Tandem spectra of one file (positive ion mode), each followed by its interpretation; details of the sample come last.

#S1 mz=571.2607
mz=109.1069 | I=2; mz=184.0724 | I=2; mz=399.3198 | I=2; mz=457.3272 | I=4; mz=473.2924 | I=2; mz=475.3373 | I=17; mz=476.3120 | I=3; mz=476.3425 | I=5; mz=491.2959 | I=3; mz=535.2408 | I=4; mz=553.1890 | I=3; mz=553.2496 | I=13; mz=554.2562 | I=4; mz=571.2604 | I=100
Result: Neutral losses: 2 H2O to 535.2408, HPO3 to 491.2959. No confident formula. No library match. It comes off at 288 s.

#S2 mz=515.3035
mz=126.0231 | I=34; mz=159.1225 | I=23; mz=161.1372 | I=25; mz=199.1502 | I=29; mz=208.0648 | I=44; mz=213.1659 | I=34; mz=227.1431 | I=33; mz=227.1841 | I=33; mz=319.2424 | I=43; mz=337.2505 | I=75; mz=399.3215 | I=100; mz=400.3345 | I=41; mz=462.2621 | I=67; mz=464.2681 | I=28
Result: Ion formula probably C27H47O7S+. A better scan would help confirm this. It comes off at 294 s.

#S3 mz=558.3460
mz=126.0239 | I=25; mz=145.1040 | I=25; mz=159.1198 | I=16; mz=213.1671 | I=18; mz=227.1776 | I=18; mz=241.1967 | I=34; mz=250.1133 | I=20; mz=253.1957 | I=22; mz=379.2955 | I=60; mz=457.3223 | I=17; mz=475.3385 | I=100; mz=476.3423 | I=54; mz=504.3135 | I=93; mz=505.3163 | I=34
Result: Assigned ions: 504.3135 C29H46NO4S+, 476.3423 C25H50NO5S+, 253.1957 C19H25+, 213.1671 C13H25S+, 159.1198 C9H19S+, 145.1040 C8H17S+. Composition C29H52NO7S+; not identified further. It comes off at 296 s.

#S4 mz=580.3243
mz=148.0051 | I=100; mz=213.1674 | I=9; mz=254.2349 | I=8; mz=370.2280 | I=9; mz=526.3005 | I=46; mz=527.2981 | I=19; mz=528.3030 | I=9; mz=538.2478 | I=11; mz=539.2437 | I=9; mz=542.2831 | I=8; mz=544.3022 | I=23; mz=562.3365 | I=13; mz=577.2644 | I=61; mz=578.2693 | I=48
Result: Ion C29H51NNaO7S+, likely [M+Na]+ of C29H51NO7S; structure open. It comes off at 296 s.

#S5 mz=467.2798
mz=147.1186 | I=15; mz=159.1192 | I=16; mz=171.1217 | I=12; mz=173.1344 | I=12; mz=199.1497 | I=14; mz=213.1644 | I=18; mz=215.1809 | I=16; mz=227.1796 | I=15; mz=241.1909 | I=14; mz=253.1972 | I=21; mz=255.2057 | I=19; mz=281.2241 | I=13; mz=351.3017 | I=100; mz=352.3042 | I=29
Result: Composition C26H43O5S+; not identified further. A better scan would help confirm this. Some main peaks are unassigned, so the spectrum may be mixed. It comes off at 302 s.

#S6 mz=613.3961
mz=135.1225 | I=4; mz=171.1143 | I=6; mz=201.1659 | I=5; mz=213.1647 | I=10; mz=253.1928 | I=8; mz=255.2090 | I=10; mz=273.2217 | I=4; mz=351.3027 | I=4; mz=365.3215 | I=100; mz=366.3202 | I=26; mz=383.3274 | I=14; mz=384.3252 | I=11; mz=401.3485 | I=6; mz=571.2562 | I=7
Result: Ion formula probably C33H57O10+. A better scan would help confirm this. Some main peaks are unassigned, so the spectrum may be mixed. It comes off at 302 s.

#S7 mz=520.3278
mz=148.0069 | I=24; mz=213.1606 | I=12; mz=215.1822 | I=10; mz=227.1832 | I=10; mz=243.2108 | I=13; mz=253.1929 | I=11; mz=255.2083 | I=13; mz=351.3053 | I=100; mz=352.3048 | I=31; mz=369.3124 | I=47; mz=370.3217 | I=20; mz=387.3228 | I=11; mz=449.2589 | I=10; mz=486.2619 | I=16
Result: Ion formula probably C26H50NO7S+. A better scan would help confirm this. It comes off at 304 s.

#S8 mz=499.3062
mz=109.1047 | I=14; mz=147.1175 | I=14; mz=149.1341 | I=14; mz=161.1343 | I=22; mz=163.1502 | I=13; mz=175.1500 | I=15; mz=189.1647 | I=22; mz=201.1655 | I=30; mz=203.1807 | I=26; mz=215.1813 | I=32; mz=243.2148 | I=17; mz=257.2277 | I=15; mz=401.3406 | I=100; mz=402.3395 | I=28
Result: Composition C27H47O6S+; not identified further. This ion alone may not settle the call. It comes off at 311 s.

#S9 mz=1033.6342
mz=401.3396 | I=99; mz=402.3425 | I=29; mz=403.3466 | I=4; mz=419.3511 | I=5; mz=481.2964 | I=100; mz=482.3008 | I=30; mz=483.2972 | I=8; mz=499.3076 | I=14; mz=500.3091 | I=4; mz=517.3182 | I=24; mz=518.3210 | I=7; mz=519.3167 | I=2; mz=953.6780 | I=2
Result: Peaks explained: 419.3511 C27H47O3+, 401.3396 C27H45O2+. Ion formula probably C54H97O14S2+. (p = 0.83). It comes off at 312 s.

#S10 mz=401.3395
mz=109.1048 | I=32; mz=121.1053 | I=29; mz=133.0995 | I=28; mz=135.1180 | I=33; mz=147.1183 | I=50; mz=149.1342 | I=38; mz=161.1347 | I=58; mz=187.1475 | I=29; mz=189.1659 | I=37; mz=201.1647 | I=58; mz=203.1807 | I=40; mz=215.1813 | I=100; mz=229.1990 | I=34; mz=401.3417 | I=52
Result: Composition C27H45O2+; not identified further. Possibly formed in the source. Some main peaks are unassigned, so the spectrum may be mixed. It comes off at 314 s.

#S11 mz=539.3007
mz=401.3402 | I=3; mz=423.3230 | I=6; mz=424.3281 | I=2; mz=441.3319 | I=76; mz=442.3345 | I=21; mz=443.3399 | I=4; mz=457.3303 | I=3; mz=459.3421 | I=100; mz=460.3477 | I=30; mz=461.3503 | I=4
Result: Peaks explained: 459.3421 C27H48NaO4+, 441.3319 C27H46NaO3+. Ion C27H48NaO7S+, likely [M+Na]+ of C27H48O7S; structure open. (p = 0.87). It comes off at 314 s.

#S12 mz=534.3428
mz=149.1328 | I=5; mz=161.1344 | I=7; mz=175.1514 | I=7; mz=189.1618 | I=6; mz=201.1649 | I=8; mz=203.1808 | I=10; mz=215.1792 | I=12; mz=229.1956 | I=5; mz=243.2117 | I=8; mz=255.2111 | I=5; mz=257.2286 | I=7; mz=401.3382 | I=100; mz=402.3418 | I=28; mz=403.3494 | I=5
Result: Fragment formulas: 243.2117 C18H27+, 215.1792 C16H23+, 201.1649 C15H21+, 175.1514 C10H23S+. Ion C27H52NO7S+, likely [M+NH4]+ of C27H48O7S; structure open. It comes off at 315 s.

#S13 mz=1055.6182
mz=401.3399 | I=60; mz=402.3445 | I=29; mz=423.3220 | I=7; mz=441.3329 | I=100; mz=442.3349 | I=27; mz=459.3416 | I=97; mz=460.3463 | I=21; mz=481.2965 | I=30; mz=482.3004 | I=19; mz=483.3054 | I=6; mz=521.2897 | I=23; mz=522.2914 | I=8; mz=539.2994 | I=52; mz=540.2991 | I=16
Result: Fragments: 441.3329 C27H46NaO3+, 423.3220 C27H44NaO2+. Ion formula probably C54H96NaO14S2+. It comes off at 316 s.

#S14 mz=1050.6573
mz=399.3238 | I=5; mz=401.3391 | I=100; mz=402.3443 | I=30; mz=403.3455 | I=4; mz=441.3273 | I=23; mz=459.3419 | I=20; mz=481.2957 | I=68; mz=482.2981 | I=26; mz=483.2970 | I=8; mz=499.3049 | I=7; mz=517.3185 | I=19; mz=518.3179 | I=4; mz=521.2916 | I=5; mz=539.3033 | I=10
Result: Composition C54H100NO14S2+; not identified further. This ion alone may not settle the call. It comes off at 317 s.

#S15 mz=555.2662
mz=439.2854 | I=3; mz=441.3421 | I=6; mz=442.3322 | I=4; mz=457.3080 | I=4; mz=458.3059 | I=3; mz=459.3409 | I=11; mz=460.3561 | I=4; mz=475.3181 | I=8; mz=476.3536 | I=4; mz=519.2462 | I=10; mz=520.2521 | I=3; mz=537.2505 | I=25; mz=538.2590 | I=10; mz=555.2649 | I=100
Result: Neutral losses: 2 H2O to 519.2462. No confident formula. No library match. It comes off at 317 s.

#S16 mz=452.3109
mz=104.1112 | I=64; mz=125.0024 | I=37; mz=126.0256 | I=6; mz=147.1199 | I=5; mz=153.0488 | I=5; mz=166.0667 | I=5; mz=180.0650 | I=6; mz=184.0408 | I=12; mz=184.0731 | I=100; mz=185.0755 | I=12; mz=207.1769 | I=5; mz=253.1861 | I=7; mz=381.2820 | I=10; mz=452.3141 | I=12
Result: Fragment formulas: 184.0731 C5H15NO4P+, 180.0650 C9H10NO3+. Ion C22H47NO6P+, likely [M+H]+ of C22H46NO6P; structure open. (p = 0.88). It comes off at 319 s.

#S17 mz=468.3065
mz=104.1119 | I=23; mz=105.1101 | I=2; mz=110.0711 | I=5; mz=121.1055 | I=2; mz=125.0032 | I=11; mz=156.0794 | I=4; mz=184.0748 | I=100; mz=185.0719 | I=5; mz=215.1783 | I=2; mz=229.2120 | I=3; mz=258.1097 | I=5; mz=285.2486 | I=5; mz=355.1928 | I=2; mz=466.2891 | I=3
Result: Ion formula probably C22H47NO7P+. A better scan would help confirm this. (p = 0.90). It comes off at 325 s.

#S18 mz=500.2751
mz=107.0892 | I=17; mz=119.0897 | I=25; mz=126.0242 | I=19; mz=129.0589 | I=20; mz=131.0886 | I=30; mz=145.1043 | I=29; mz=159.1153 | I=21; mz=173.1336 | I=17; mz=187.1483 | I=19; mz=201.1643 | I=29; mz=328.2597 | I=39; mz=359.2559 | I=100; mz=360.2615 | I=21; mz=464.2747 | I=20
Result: Neutral losses: C2H8NO4P to 359.2559. Composition C25H43NO7P+; not identified further. A better scan would help confirm this. It comes off at 330 s.

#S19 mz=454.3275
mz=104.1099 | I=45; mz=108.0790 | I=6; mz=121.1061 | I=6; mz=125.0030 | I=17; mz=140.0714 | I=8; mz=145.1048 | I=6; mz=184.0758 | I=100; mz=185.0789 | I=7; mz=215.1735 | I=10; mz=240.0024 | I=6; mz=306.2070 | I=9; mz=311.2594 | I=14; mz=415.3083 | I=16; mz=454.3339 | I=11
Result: Peaks explained: 311.2594 C19H35O3+, 140.0714 C7H10NO2+. Ion C22H49NO6P+, likely [M+H]+ of C22H48NO6P; structure open. It comes off at 332 s.

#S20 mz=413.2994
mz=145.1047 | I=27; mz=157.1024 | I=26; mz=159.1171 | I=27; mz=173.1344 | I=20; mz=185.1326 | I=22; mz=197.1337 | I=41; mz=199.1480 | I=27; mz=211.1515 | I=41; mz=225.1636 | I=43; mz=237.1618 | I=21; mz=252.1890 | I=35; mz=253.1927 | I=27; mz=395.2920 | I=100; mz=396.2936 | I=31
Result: Small ions: 159.1171 C12H15+. No confident formula. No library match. It comes off at 339 s.

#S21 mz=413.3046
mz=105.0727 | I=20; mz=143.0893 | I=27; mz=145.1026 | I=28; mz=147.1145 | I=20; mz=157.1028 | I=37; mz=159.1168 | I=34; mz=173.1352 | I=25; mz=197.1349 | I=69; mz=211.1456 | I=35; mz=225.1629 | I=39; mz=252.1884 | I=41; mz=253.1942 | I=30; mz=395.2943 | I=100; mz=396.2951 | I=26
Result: Neutral losses: H2O to 395.2943. Composition C27H41O3+; not identified further. A better scan would help confirm this. Some main peaks are unassigned, so the spectrum may be mixed. It comes off at 340 s.

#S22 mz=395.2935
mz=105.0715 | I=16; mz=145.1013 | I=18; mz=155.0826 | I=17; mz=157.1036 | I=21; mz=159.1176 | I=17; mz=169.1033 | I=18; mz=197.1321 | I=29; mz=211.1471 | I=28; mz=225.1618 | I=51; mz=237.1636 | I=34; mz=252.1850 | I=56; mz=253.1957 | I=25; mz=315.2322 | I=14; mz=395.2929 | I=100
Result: Small ions: 159.1176 C12H15+, 145.1013 C11H13+. No confident formula. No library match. It comes off at 340 s.

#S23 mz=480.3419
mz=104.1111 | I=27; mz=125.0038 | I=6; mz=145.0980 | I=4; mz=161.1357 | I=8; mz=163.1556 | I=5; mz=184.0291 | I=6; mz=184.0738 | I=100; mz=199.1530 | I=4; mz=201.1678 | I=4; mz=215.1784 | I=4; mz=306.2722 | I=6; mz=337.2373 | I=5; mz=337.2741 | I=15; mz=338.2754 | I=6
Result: Assigned ions: 337.2741 C21H37O3+, 215.1784 C16H23+, 184.0738 C5H15NO4P+. Ion C24H51NO6P+, likely [M+H]+ of C24H50NO6P; structure open. (p = 0.78). It comes off at 342 s.
Candidates for C24H50NO6P [M+H]+, with the chance of each: CCCCCCCCCCCCCCCC1OCC(COP(=O)([O-])OCC[N+](C)(C)C)O1 (0.23); something else (0.77)

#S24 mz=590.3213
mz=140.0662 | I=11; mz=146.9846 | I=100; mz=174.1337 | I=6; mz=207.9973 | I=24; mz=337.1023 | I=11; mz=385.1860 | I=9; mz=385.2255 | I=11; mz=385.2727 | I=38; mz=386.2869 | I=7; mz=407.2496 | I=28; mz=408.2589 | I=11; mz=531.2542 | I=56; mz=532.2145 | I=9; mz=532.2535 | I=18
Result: Fragments: 207.9973 C3H8NNaO6P+, 146.9846 C4H4O4P+. Tentatively the lipid LPC 22:6 (C30H50NO7P, [M+Na]+). (p = 0.59). It comes off at 343 s.

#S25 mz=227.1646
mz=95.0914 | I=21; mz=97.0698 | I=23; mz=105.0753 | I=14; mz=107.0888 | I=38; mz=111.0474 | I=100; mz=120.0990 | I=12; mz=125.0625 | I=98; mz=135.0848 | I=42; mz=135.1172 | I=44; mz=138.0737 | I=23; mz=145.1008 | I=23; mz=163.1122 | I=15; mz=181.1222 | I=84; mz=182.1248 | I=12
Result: Composition C13H23O3+; not identified further. A better scan would help confirm this. Some main peaks are unassigned, so the spectrum may be mixed. It comes off at 348 s.

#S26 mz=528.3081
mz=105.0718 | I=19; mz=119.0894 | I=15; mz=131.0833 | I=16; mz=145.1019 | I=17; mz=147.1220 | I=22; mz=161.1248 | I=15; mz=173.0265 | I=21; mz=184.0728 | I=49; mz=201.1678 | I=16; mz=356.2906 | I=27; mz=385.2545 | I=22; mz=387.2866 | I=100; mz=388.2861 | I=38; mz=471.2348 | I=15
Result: Composition C27H47NO7P+; not identified further. A better scan would help confirm this. It comes off at 351 s.

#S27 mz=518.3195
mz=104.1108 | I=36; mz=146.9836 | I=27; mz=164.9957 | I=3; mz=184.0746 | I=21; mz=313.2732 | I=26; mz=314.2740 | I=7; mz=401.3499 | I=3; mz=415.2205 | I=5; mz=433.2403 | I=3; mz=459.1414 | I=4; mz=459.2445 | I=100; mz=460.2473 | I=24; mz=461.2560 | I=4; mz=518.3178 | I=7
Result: Composition C24H50NNaO7P+; not identified further. A better scan would help confirm this. It comes off at 354 s.

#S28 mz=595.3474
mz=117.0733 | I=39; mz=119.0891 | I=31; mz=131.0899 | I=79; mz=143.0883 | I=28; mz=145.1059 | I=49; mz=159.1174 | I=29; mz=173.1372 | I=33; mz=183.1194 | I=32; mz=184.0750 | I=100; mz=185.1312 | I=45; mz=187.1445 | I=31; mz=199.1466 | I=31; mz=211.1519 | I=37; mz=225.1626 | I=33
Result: Small ions: 159.1174 C12H15+. No confident formula. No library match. It comes off at 365 s.

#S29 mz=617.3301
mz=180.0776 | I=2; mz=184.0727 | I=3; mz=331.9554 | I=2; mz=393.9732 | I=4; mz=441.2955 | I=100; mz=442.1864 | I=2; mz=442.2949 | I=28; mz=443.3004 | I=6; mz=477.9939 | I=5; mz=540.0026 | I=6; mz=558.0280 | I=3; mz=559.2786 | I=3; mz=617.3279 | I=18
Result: Ion formula probably C32H50NaO10+. This ion alone may not settle the call. (p = 0.53). It comes off at 366 s.

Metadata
Source given for the study: animalia
Acquired on: maXis
Preparation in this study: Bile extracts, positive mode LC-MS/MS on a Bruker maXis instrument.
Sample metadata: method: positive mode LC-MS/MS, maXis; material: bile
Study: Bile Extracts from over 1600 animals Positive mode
